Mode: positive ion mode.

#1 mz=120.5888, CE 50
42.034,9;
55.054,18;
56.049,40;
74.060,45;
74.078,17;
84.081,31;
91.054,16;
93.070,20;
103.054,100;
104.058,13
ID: No annotation. RT 825 s.

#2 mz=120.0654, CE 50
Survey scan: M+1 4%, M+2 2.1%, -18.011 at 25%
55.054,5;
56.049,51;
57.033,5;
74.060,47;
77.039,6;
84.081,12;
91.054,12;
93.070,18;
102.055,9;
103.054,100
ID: The ion is C4H10NO3+. RT 825 s.

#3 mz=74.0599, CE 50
42.674,4;
46.065,5 <C2H8N+ (loss of CO)>;
49.087,3;
56.049,88 <C3H6N+ (loss of H2O)>;
57.033,44 <C3H5O+ (loss of NH3)>;
57.745,4;
74.060,100 <C3H8NO+ (precursor)>
ID: Likely formula C3H7NO ([M+H]+, ion C3H8NO+). (p = 0.89). RT 826 s.
Possible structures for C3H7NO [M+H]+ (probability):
- Aminoacetone, CC(=O)CN, p=39%
- Propanamide, CCC(N)=O, p=9%
- 2-aminoprop-2-en-1-ol, C=C(N)CO, p=3%
- other, p=49%

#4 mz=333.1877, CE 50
58.065,42 <C3H8N+>;
70.065,73 <C4H8N+>;
84.081,53 <C5H10N+>;
91.054,100 <C7H7+>;
92.058,31;
116.071,25 <C5H10NO2+>;
129.102,41 <C6H13N2O+>;
158.093,21 <C6H12N3O2+>;
175.119,29 <C6H15N4O2+>;
241.273,29
ID: Likely formula C12H24N6O5 ([M+H]+, ion C12H25N6O5+). (p = 0.86). RT 824 s.

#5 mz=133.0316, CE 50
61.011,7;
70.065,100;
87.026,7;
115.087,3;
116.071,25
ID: Not annotated. The spectrum may be mixed. RT 826 s.

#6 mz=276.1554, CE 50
56.049,14 <C3H6N+>;
60.056,33;
70.065,100 <C4H8N+>;
74.060,59 <C3H8NO+>;
84.081,13 <C5H10N+>;
112.087,13 <C5H10N3+>;
115.087,11 <C5H11N2O+>;
116.071,30 <C5H10NO2+>;
158.092,24 <C6H12N3O2+>;
175.119,52
ID: Tentative composition C11H22N3O5+. (p = 0.57) The spectrum may be mixed. RT 825 s.

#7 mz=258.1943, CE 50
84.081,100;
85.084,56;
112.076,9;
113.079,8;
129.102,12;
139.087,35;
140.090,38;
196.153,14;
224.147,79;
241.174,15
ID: Small ions: 139.087 C7H11N2O+, 129.102 C6H13N2O+, 84.081 C5H10N+. The spectrum may be mixed. RT 824 s.

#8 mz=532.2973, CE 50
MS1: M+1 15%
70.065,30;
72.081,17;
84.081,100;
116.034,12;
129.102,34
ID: Small ions: 129.102 C6H13N2O+, 116.034 C4H6NO3+, 84.081 C5H10N+, 72.081 C4H10N+, 70.065 C4H8N+. Candidate ion formulas, none certain: C23H42N5O9+ (score 0.38, explains 100%). RT 825 s.

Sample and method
Sample origin: Escherichia coli
Acquired on: Thermo Orbitrap Exploris 240
Sample metadata: time: 4 h; dose: 4x MIC; strain: clinical isolate; material: culture supernatant
Data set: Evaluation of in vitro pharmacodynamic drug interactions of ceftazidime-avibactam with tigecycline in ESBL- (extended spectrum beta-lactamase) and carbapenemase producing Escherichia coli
